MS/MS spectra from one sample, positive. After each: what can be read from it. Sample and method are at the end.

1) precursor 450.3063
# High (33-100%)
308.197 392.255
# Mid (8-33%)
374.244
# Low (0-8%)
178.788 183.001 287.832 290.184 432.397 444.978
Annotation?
Unknown. Observed at 10.1 min.

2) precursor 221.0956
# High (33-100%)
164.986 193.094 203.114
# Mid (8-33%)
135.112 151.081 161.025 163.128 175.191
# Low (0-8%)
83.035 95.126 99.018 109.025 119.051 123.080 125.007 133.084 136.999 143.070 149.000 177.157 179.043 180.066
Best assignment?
Composition C16H13O+; not identified further. A better scan would help confirm this. Some main peaks are unassigned, so the spectrum may be mixed. Observed at 10.3 min.

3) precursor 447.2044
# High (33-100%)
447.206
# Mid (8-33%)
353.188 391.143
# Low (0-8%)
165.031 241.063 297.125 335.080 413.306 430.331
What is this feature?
Losses from the precursor: C4H8 to 391.143. Ranked ion formulas (unconfirmed): C21H37O6P2+ (score 0.31, explains 87%). Observed at 10.4 min.

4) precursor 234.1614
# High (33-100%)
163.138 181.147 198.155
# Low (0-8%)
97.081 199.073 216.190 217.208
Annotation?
Ion formula probably C12H25ClNO+. A better scan would help confirm this. Some main peaks are unassigned, so the spectrum may be mixed. Observed at 10.4 min.

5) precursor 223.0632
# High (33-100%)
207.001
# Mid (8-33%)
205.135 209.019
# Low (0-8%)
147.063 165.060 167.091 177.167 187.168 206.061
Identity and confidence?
Likely siloxane background ion. A better scan would help confirm this. Confidence 0.93. Observed at 10.5 min.

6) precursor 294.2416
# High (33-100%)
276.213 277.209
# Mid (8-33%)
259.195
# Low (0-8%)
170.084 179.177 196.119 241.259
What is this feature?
Composition C18H32NO2+; not identified further. A better scan would help confirm this. Some main peaks are unassigned, so the spectrum may be mixed. Observed at 10.6 min.

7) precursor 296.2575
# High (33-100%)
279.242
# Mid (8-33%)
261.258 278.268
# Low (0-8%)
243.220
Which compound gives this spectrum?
Ion formula probably C18H34NO2+. This ion alone may not settle the call. Some main peaks are unassigned, so the spectrum may be mixed. Observed at 10.6 min.

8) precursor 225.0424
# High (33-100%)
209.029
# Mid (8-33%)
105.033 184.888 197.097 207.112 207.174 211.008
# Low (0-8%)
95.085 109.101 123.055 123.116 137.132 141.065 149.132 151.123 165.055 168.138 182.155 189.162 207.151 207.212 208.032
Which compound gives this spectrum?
Not annotated. Observed at 10.7 min.

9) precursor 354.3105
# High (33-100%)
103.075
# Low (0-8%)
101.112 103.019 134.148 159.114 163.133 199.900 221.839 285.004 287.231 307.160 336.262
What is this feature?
Likely siloxane background ion. A better scan would help confirm this. Confidence 0.93. Observed at 10.9 min.

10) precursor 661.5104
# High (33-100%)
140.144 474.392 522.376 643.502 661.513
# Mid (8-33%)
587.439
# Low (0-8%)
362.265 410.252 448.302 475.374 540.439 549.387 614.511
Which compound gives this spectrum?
Losses from the precursor: H2O to 643.502. By mass alone: 140.144 C9H18N+. Ranked ion formulas (unconfirmed): C37H70N2NaO6+ (score 0.10, explains 100%). Observed at 10.9 min.

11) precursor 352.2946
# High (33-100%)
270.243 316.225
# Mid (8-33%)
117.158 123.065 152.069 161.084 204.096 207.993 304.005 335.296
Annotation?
Ion formula probably C20H38N3O2+. A better scan would help confirm this. Observed at 11.0 min.

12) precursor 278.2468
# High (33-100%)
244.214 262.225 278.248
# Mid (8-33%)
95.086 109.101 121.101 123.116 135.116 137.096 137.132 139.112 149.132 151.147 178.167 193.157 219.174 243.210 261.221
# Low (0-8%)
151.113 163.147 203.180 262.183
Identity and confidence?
Ion formula probably C18H32NO+. Confidence 0.59. Observed at 11.0 min.
Peak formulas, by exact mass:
- m/z 95.086 C7H11+
- m/z 109.101 C8H13+
- m/z 121.101 C9H13+
- m/z 123.116 C9H15+
- m/z 135.116 C10H15+
- m/z 137.096 C9H13O+
- m/z 137.132 C10H17+
- m/z 139.112 C9H15O+
- m/z 149.132 C11H17+
- m/z 151.147 C11H19+
- m/z 163.147 C12H19+
- m/z 203.180 C15H23+
- m/z 219.174 C15H23O+
- m/z 243.210 C18H27+
- m/z 261.221 C18H29O+
- m/z 278.248 C18H32NO+ precursor

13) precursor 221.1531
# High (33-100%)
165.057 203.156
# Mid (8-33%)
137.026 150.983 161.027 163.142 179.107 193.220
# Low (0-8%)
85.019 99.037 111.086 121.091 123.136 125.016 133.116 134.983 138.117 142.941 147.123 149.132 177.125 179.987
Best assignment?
Composition C14H21O2+; not identified further. A better scan would help confirm this. Some main peaks are unassigned, so the spectrum may be mixed. Observed at 11.3 min.

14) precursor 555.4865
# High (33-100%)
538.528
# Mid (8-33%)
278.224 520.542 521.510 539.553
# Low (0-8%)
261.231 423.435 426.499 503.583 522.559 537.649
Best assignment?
Ion formula probably C36H63N2O2+. A better scan would help confirm this. Some main peaks are unassigned, so the spectrum may be mixed. Observed at 11.5 min.

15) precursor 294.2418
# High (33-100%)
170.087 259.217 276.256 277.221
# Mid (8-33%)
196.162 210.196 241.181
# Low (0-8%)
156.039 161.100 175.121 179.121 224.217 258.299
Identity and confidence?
Ion formula probably C18H32NO2+. Some main peaks are unassigned, so the spectrum may be mixed. Observed at 11.6 min.

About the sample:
Sample origin: Homo sapiens
Instrument: LTQ Orbitrap Velos
Sample metadata: treatment: icMERS-CoV infection; material: Calu-3 2B4 cells; method: lipidomics, positive mode; time: 12 hours
Study: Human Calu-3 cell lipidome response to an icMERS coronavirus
